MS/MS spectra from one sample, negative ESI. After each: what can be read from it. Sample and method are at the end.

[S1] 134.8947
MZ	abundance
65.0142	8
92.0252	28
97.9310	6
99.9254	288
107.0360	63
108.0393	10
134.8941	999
No formula scored well. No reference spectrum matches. Eluted at 5.1 min. Collision energy 35.

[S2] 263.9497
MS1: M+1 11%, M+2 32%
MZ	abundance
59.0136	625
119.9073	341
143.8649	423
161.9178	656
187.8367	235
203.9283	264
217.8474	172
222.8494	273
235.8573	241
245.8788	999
Likely inorganic or metal-containing ion. Eluted at 5.2 min. Collision energy 35.

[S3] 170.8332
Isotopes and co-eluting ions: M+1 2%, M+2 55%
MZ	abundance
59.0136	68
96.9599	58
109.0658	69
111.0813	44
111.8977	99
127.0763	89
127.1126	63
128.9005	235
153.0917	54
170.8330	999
No formula scored well. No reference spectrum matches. Eluted at 5.2 min. Collision energy 35.

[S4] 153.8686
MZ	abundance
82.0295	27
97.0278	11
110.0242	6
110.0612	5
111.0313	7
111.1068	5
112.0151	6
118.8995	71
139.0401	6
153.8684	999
No formula scored well. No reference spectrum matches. Eluted at 5.2 min. Collision energy 35.

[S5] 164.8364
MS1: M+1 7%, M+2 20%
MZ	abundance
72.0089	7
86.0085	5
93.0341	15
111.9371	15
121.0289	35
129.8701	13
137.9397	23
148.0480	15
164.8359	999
No formula scored well. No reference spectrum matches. Eluted at 5.2 min. Collision energy 35.

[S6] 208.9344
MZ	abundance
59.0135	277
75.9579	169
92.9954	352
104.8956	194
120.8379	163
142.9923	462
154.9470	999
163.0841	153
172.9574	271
Neutral losses: HCl to 172.9574. No formula scored well. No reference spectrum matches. Eluted at 5.2 min. Collision energy 35.

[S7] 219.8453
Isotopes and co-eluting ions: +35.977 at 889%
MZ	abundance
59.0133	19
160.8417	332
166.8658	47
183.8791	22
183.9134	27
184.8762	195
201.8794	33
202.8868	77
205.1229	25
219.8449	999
Likely inorganic or metal-containing ion. Eluted at 5.2 min. Collision energy 35.

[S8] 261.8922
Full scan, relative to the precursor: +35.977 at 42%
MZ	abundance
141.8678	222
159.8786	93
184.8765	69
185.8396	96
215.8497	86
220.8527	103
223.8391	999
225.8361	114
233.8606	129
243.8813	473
Likely inorganic or metal-containing ion. Eluted at 5.2 min. Collision energy 35.

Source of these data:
Organism: Homo sapiens
Acquired on: Thermo Orbitrap Fusion Lumos Tribrid
Study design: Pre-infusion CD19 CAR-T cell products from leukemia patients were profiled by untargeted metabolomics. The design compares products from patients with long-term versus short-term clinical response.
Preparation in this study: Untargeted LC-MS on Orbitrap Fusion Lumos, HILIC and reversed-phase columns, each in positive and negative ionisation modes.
Sample: material: pre-infusion CD19 CAR-T cells; clinical group: leukemia; method: HILIC negative mode; sample source: CAR-T cells
Project: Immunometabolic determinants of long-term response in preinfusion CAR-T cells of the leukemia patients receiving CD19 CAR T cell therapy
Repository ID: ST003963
